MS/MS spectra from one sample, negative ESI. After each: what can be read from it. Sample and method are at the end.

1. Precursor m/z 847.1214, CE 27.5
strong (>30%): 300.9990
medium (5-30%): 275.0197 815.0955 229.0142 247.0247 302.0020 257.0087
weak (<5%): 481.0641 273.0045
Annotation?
C36H31O24-; most likely C36H32O24 as [M-H]-. No structure assigned.
Fragment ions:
- 815.0955: C35H27O23-
- 481.0641: C20H17O14-
- 275.0197: C13H7O7-
- 247.0247: C12H7O6-

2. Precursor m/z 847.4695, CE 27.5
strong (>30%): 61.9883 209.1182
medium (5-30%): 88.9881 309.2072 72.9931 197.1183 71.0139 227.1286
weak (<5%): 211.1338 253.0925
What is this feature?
Tentative composition C42H71O17-. Some main peaks are unassigned, so the spectrum may be mixed.

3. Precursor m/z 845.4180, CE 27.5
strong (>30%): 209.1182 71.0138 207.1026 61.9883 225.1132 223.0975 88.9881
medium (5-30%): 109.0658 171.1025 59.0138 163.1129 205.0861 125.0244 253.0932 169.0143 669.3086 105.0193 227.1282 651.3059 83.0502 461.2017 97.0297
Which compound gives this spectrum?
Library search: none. Formula: undetermined. By mass alone: 171.1025 C9H15O3-, 163.1129 C11H15O-, 125.0244 C6H5O3-, 109.0658 C7H9O-, 105.0193 C3H5O4-, 97.0297 C5H5O2-, 83.0502 C5H7O-, 71.0138 C3H3O2-, 59.0138 C2H3O2-.

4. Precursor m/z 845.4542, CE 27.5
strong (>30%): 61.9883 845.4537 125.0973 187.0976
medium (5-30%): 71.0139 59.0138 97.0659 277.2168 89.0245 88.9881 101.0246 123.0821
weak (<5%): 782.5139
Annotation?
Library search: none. Formula: undetermined. By mass alone: 125.0973 C8H13O-, 123.0821 C8H11O-, 101.0246 C4H5O3-, 97.0659 C6H9O-, 89.0245 C3H5O3-, 71.0139 C3H3O2-, 59.0138 C2H3O2-.

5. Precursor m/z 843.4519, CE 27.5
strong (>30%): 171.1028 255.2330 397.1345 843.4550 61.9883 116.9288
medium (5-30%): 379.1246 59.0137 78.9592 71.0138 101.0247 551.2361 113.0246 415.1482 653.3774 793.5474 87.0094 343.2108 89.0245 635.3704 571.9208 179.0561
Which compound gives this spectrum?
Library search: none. Formula: undetermined. By mass alone: 171.1028 C9H15O3-, 113.0246 C5H5O3-, 101.0247 C4H5O3-, 89.0245 C3H5O3-, 87.0094 C3H3O3-, 71.0138 C3H3O2-, 59.0137 C2H3O2-.

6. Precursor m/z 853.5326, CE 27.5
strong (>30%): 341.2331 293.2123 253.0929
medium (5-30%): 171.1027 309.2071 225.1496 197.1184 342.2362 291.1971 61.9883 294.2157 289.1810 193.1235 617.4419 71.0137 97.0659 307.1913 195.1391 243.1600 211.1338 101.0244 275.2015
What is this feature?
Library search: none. Formula: undetermined. By mass alone: 171.1027 C9H15O3-, 101.0244 C4H5O3-, 97.0659 C6H9O-, 71.0137 C3H3O2-.

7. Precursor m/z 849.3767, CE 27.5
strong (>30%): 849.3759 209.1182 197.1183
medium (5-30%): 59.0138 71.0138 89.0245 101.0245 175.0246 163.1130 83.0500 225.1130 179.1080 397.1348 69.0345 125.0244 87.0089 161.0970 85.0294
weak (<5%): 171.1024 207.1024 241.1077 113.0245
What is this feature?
Tentative composition C39H61O20-.
Fragment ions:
- 849.3759: precursor
- 397.1348: C15H25O12-
- 241.1077: C12H17O5-
- 225.1130: C12H17O4-
- 209.1182: C12H17O3-
- 207.1024: C12H15O3-
- 197.1183: C11H17O3-
- 179.1080: C11H15O2-
- 175.0246: C6H7O6-
- 171.1024: C9H15O3-
- 163.1130: C11H15O-
- 161.0970: C11H13O-
- 125.0244: C6H5O3-
- 113.0245: C5H5O3-
- 101.0245: C4H5O3-
- 89.0245: C3H5O3-
- 87.0089: C3H3O3-
- 85.0294: C4H5O2-
- 83.0500: C5H7O-
- 71.0138: C3H3O2-
- 69.0345: C4H5O-
- 59.0138: C2H3O2-

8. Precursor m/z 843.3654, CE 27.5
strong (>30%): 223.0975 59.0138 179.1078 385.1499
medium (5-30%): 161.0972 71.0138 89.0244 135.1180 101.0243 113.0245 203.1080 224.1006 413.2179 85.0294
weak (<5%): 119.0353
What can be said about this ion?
Tentative composition C40H59O19-.
Fragment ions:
- 413.2179: C21H33O8-
- 385.1499: C18H25O9-
- 223.0975: C12H15O4-
- 203.1080: C13H15O2-
- 179.1078: C11H15O2-
- 161.0972: C11H13O-
- 135.1180: C10H15-
- 119.0353: C4H7O4-
- 113.0245: C5H5O3-
- 101.0243: C4H5O3-
- 89.0244: C3H5O3-
- 85.0294: C4H5O2-
- 71.0138: C3H3O2-
- 59.0138: C2H3O2-

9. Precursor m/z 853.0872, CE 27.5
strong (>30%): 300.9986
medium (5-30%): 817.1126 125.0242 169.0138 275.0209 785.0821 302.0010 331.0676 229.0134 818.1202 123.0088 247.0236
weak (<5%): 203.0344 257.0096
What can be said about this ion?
Tentative composition C35H30ClO23-. Likely class: Tannins.
Fragment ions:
- 817.1126: C35H29O23-
- 331.0676: C13H15O10-
- 275.0209: C13H7O7-
- 247.0236: C6H12ClO8-
- 229.0134: C6H10ClO7-
- 203.0344: C11H7O4-
- 169.0138: C7H5O5-
- 125.0242: C6H5O3-

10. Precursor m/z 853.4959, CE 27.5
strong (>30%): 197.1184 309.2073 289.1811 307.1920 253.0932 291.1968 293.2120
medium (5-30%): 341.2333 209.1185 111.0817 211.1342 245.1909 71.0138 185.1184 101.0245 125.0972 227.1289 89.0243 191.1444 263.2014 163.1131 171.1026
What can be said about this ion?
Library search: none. Formula: undetermined. By mass alone: 171.1026 C9H15O3-, 163.1131 C11H15O-, 125.0972 C8H13O-, 111.0817 C7H11O-, 101.0245 C4H5O3-, 89.0243 C3H5O3-, 71.0138 C3H3O2-.

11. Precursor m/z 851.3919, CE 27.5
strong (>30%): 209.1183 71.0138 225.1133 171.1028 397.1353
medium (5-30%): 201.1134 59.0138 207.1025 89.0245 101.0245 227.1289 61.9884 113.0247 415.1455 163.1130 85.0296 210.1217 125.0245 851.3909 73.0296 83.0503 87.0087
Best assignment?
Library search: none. Formula: undetermined. By mass alone: 171.1028 C9H15O3-, 163.1130 C11H15O-, 125.0245 C6H5O3-, 113.0247 C5H5O3-, 101.0245 C4H5O3-, 89.0245 C3H5O3-, 87.0087 C3H3O3-, 85.0296 C4H5O2-, 83.0503 C5H7O-, 73.0296 C3H5O2-, 71.0138 C3H3O2-, 59.0138 C2H3O2-.

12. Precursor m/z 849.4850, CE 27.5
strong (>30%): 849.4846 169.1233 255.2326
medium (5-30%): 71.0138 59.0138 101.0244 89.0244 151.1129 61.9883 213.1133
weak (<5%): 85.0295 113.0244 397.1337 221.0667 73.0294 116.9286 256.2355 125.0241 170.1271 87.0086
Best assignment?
Tentative composition C42H73O17-.
Fragment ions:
- 849.4846: precursor
- 255.2326: C16H31O2-
- 221.0667: C8H13O7-
- 213.1133: C11H17O4-
- 169.1233: C10H17O2-
- 151.1129: C10H15O-
- 125.0241: C6H5O3-
- 113.0244: C5H5O3-
- 101.0244: C4H5O3-
- 89.0244: C3H5O3-
- 87.0086: C3H3O3-
- 85.0295: C4H5O2-
- 73.0294: C3H5O2-
- 71.0138: C3H3O2-
- 59.0138: C2H3O2-

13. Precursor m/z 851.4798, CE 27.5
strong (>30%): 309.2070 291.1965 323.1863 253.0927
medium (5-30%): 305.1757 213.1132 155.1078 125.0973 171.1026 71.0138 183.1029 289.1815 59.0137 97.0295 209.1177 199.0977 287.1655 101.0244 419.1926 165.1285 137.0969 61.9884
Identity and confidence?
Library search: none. Formula: undetermined. By mass alone: 171.1026 C9H15O3-, 165.1285 C11H17O-, 155.1078 C9H15O2-, 137.0969 C9H13O-, 125.0973 C8H13O-, 101.0244 C4H5O3-, 97.0295 C5H5O2-, 71.0138 C3H3O2-, 59.0137 C2H3O2-.

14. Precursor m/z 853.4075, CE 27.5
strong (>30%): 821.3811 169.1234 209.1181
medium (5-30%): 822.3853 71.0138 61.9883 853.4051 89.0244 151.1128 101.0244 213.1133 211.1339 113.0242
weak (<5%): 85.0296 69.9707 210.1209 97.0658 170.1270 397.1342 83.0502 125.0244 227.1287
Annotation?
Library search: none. Formula: undetermined. Neutral losses: CH4O to 821.3811. By mass alone: 169.1234 C10H17O2-, 151.1128 C10H15O-, 113.0242 C5H5O3-, 101.0244 C4H5O3-, 89.0244 C3H5O3-, 71.0138 C3H3O2-.

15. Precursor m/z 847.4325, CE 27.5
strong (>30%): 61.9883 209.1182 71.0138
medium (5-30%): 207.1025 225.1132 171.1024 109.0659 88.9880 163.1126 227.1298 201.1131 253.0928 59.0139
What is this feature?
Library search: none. Formula: undetermined. By mass alone: 109.0659 C7H9O-, 71.0138 C3H3O2-, 59.0139 C2H3O2-.

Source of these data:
Species named by the depositors: Toxicodendron succedaneum
Mass spectrometer: Q Exactive
Data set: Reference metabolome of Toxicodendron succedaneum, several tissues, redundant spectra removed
